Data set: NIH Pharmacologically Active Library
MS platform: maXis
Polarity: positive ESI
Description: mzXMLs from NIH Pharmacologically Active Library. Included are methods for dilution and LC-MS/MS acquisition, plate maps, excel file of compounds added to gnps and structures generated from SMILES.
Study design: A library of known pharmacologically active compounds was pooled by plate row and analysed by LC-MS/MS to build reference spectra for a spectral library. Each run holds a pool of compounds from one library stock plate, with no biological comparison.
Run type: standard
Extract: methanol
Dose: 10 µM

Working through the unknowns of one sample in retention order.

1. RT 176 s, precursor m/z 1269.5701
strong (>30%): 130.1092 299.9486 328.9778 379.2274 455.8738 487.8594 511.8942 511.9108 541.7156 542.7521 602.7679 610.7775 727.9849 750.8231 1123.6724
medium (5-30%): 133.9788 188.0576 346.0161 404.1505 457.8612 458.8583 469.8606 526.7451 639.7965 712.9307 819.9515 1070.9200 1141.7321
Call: Ion formula C59H94KN2O25+; adduct and structure open. A better scan would help confirm this. Estimated probability 0.95.
Fragment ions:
  469.8606 C4HKNO23+
  457.8612 C3HKNO23+
  455.8738 C4H3KNO22+

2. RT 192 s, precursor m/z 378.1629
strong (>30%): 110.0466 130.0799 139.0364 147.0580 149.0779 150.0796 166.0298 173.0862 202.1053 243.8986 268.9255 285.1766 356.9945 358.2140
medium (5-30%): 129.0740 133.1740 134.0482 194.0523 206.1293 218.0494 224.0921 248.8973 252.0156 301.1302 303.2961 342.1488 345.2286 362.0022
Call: Best ion formula, uncertain: C21H26ClFNO2+. Much of the strong signal is not assigned to this ion.

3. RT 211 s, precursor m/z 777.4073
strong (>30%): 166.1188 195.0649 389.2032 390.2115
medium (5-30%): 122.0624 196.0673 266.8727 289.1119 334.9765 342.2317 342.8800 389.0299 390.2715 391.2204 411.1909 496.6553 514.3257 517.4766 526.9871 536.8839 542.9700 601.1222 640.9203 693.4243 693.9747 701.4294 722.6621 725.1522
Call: Likely formula C21H28N2O5 ([2M+H]+, ion C42H57N4O10+). This ion alone may not settle the call. Estimated probability 0.80.
Fragment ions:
  693.4243 C39H57N4O7+ (loss of C3O3)
  166.1188 C5H16N3O3+

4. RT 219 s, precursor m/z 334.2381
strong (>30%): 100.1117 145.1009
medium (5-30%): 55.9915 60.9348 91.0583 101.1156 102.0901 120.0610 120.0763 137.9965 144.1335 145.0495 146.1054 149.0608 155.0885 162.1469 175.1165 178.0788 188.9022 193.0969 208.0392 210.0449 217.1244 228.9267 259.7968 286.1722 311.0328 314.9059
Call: Tentatively carbetapentane, CCN(CC)CCOCCOC(=O)C1(c2ccccc2)CCCC1 (C20H31NO3, [M+H]+). Much of the strong signal is not assigned to this ion.

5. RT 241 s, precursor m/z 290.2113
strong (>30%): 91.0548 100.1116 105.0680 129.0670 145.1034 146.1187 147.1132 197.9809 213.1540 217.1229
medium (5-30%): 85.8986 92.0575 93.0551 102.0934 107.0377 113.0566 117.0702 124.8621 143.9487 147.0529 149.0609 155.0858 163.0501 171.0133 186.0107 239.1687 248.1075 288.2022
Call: Best ion formula, uncertain: C18H28NO2+. Much of the strong signal is not assigned to this ion.

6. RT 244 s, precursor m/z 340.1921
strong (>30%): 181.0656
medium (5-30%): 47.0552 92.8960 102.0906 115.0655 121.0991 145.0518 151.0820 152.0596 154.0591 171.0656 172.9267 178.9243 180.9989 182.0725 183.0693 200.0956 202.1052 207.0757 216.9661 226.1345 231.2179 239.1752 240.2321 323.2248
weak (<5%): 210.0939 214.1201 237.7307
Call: Best ion formula, uncertain: C21H26NO3+. Estimated probability 0.60.
Fragment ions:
  214.1201 C14H16NO+
  181.0656 C13H9O+
  121.0991 C9H13+
  102.0906 C5H12NO+

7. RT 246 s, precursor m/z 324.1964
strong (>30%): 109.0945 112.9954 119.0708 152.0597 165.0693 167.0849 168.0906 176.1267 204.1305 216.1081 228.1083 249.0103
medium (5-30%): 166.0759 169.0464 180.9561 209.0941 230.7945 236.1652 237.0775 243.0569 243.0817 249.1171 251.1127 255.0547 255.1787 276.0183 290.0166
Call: Likely formula C21H25NO2 ([M+H]+, ion C21H26NO2+). Much of the strong signal is not assigned to this ion.

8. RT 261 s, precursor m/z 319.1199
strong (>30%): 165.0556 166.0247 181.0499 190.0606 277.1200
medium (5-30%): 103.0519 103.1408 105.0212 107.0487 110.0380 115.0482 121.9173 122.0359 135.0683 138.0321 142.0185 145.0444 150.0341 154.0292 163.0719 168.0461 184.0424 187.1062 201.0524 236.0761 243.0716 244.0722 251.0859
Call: Tentatively Dechlorogriseofulvin, COC1=CC(=O)CC(C)C12Oc1cc(OC)cc(OC)c1C2=O (C17H18O6, [M+H]+). Much of the strong signal is not assigned to this ion.

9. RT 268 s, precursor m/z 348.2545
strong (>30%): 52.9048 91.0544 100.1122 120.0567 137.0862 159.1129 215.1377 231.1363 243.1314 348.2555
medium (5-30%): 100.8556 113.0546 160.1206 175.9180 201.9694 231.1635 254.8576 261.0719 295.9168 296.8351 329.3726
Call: Best ion formula, uncertain: C21H34NO3+. Much of the strong signal is not assigned to this ion.

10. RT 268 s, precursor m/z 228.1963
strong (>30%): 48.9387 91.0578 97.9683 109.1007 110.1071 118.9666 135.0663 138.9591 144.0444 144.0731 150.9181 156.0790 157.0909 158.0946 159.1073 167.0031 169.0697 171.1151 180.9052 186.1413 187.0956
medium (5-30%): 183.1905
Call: Best ion formula, uncertain: C13H26NO2+. A better scan would help confirm this. Much of the strong signal is not assigned to this ion.

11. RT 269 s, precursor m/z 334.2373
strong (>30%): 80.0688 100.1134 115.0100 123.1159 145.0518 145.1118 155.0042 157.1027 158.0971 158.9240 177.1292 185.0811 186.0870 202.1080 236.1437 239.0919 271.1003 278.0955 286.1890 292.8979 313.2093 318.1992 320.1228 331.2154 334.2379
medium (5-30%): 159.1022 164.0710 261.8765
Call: Best ion formula, uncertain: C20H32NO3+. A better scan would help confirm this. Much of the strong signal is not assigned to this ion.

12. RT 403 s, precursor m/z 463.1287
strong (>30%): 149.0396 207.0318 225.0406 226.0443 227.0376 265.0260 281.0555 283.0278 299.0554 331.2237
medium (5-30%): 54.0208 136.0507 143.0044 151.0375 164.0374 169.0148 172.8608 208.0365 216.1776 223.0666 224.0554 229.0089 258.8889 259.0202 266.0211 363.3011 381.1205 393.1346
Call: Best ion formula, uncertain: C23H22F3N2O3S+. A better scan would help confirm this. Estimated probability 0.82.
Fragment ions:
  164.0374 C5H10NO3S+

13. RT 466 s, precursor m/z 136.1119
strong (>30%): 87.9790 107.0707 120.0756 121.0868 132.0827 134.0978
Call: Ion formula C9H14N+; adduct and structure open.

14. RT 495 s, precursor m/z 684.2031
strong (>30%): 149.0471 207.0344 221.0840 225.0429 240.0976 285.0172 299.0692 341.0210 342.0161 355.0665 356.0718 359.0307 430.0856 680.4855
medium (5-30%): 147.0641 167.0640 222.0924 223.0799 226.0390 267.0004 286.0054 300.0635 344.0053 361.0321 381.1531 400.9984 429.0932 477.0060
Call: Reads as siloxane background ion. A better scan would help confirm this. Estimated probability 0.93.

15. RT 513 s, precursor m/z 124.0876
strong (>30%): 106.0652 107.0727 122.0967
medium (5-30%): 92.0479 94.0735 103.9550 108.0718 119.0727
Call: Likely formula C6H9N3 ([M+H]+, ion C6H10N3+). Much of the strong signal is not assigned to this ion.

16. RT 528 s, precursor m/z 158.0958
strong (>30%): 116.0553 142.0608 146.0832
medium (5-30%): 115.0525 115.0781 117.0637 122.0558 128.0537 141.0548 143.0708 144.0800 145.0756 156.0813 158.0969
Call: Likely formula C11H11N ([M+H]+, ion C11H12N+). Much of the strong signal is not assigned to this ion.
